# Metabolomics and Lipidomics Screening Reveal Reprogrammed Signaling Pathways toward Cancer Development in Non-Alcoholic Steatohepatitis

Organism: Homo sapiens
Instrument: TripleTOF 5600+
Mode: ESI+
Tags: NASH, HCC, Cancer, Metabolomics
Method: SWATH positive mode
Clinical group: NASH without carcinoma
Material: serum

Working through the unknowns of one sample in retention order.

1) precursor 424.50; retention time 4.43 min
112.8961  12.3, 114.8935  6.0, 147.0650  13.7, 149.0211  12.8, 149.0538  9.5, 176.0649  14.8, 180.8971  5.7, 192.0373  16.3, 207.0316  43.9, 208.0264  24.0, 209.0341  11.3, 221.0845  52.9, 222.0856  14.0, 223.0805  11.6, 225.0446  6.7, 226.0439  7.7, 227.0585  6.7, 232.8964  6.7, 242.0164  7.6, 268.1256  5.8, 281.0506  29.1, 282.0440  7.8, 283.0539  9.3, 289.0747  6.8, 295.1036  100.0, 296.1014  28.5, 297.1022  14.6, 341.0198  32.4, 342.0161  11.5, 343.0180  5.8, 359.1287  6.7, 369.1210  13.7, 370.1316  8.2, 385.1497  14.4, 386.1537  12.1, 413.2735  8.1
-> Likely siloxane background ion. (p = 0.95)

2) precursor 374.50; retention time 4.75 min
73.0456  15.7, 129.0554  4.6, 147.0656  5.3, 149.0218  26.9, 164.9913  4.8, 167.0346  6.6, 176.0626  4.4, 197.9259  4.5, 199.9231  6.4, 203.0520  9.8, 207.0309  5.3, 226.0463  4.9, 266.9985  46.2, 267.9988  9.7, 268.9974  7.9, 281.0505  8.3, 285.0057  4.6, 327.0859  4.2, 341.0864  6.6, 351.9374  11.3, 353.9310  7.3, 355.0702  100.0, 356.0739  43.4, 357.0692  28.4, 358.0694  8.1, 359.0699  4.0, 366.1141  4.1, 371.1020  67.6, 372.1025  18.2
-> Likely siloxane background ion. (p = 0.95)

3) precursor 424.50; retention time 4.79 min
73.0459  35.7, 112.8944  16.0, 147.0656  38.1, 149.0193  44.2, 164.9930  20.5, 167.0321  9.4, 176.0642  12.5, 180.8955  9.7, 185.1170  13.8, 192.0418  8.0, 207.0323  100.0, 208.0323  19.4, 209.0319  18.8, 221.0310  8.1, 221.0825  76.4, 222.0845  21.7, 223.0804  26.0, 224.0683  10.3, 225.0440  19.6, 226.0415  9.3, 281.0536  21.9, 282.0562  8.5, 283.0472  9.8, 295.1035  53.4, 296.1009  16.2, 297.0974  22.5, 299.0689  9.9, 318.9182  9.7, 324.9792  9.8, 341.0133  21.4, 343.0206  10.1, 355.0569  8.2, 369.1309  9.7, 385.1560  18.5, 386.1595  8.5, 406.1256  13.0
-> Likely siloxane background ion. (p = 0.95)

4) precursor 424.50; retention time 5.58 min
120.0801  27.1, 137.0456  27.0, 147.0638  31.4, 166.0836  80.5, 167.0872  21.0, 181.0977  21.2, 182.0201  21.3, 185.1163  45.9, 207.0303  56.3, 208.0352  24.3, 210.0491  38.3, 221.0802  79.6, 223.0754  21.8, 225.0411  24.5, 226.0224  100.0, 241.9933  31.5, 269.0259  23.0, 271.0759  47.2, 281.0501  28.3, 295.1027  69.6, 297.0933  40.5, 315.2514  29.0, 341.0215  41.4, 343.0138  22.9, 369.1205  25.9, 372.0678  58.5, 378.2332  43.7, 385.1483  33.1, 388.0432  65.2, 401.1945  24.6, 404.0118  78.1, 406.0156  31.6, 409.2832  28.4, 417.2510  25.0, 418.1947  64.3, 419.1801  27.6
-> Likely siloxane background ion. This scan alone may not settle the call. (p = 0.93)

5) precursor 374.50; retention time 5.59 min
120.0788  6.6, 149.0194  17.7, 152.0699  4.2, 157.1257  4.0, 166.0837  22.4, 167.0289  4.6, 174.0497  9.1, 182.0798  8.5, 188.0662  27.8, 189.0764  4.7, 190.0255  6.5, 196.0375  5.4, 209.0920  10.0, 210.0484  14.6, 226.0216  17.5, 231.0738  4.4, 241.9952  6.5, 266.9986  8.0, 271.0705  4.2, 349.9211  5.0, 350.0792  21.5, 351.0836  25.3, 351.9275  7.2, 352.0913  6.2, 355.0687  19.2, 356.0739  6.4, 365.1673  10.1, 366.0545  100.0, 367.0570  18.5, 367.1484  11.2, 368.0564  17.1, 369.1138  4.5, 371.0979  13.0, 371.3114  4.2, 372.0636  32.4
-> Likely siloxane background ion. This scan alone may not settle the call. (p = 0.93)

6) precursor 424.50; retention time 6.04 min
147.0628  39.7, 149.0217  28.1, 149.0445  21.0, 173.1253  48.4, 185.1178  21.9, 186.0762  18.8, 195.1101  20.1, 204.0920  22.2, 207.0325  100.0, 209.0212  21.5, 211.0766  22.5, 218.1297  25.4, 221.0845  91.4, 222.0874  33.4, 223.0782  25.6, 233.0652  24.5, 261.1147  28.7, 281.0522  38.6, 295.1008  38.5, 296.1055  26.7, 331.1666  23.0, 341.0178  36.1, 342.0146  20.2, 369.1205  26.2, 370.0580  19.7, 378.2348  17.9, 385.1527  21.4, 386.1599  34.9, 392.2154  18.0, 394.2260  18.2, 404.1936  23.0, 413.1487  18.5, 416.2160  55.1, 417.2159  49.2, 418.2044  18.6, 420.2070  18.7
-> Likely siloxane background ion. This scan alone may not settle the call. (p = 0.93)

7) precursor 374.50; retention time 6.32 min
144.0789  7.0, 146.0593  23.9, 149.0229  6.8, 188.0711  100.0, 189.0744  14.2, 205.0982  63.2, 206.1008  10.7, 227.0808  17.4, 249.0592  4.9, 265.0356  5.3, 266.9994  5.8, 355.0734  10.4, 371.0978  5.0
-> Likely siloxane background ion. This scan alone may not settle the call. (p = 0.93)

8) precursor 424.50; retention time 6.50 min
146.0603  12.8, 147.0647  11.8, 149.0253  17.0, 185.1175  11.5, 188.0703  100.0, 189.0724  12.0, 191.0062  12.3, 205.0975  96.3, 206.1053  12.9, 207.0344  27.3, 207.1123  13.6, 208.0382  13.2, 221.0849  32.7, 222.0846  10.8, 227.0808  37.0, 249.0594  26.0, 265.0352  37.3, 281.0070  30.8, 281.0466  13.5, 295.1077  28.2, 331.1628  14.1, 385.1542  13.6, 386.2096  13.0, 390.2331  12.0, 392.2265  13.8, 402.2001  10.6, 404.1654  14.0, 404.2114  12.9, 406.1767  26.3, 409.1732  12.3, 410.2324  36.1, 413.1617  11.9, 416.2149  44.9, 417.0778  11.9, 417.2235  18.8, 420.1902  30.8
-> Likely siloxane background ion. This scan alone may not settle the call. (p = 0.93)

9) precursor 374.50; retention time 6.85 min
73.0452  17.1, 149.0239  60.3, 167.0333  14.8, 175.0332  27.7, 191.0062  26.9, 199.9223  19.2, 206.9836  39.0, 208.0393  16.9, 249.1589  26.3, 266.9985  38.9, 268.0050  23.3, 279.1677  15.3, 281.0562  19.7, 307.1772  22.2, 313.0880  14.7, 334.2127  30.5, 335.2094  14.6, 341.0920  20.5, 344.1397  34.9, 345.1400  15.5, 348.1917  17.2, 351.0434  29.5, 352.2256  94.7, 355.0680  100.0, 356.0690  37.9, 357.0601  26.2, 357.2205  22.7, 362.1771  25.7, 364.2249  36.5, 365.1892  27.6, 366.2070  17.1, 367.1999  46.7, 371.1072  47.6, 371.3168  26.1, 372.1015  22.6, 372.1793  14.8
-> Likely siloxane background ion. This scan alone may not settle the call. (p = 0.93)

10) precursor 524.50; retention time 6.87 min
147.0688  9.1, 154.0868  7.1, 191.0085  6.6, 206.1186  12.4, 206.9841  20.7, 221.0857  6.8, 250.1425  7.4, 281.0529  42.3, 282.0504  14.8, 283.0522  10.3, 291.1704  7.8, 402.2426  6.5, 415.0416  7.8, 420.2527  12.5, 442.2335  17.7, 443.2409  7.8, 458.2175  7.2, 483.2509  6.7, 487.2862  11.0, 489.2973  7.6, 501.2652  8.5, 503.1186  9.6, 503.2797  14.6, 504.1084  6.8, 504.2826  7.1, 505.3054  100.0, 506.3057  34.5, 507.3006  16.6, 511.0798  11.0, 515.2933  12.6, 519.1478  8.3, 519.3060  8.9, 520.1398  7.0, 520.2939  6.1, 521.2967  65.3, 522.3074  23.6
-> Likely siloxane background ion. This scan alone may not settle the call. (p = 0.93)

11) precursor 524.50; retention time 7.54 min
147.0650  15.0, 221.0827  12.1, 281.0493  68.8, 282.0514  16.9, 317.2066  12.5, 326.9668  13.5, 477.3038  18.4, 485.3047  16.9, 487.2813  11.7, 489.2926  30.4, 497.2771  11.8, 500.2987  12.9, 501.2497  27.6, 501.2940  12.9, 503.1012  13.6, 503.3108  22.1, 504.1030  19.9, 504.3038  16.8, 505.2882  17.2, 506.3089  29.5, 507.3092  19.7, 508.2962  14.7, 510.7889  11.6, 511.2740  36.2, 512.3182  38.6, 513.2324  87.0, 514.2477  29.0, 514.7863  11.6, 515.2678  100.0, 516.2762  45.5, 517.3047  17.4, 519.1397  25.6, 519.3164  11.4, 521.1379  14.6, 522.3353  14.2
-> Likely siloxane background ion. This scan alone may not settle the call. (p = 0.93)

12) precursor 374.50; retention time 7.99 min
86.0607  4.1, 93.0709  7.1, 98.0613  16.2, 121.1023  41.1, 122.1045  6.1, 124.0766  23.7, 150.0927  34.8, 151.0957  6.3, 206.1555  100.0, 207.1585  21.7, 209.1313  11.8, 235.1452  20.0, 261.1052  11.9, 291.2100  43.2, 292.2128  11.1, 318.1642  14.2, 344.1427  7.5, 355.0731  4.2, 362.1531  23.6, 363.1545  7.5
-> Likely siloxane background ion. This scan alone may not settle the call. (p = 0.93)

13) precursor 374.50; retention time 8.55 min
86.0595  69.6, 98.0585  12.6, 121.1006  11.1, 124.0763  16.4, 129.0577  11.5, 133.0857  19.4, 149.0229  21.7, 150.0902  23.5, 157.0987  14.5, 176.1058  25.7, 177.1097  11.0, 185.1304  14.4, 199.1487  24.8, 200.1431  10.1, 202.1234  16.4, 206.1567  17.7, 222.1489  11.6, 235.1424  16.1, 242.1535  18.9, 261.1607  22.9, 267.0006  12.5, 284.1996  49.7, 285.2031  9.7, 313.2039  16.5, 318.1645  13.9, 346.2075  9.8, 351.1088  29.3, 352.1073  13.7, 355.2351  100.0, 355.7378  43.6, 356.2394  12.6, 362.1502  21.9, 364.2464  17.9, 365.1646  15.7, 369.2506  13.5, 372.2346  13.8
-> Likely siloxane background ion. This scan alone may not settle the call. (p = 0.93)

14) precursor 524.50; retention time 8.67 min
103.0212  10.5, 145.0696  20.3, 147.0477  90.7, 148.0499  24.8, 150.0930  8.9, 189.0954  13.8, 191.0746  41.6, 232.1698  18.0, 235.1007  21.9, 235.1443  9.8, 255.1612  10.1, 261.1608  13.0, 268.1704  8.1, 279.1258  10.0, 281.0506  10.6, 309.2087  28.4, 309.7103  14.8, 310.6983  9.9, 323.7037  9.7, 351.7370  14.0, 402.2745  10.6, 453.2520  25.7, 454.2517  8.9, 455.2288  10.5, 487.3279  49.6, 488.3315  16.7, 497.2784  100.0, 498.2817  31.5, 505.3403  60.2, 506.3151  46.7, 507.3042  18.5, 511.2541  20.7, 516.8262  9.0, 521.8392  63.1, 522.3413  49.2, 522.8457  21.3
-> Likely siloxane background ion. This scan alone may not settle the call. (p = 0.93)

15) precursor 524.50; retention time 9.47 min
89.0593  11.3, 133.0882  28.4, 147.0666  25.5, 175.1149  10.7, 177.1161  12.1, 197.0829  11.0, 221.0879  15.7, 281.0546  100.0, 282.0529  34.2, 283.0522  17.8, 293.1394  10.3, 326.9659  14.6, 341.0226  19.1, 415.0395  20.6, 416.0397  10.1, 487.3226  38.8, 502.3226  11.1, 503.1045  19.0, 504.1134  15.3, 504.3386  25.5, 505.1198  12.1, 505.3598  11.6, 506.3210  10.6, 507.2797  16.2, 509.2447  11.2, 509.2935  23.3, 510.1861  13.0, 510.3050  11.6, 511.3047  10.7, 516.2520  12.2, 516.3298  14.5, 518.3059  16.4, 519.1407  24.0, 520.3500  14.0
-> Likely siloxane background ion. This scan alone may not settle the call. (p = 0.93)

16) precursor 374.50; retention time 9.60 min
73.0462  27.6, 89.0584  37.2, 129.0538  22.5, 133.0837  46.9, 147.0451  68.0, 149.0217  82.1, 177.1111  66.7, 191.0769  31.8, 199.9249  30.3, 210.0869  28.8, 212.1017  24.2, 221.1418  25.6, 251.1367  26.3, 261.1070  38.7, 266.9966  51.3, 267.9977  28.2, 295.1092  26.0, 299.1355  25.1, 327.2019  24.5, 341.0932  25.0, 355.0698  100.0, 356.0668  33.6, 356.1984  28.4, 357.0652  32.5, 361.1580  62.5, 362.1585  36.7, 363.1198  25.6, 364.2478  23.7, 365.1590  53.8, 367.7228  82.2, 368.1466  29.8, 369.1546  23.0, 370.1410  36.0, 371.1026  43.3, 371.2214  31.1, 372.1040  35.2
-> Likely siloxane background ion. This scan alone may not settle the call. (p = 0.93)
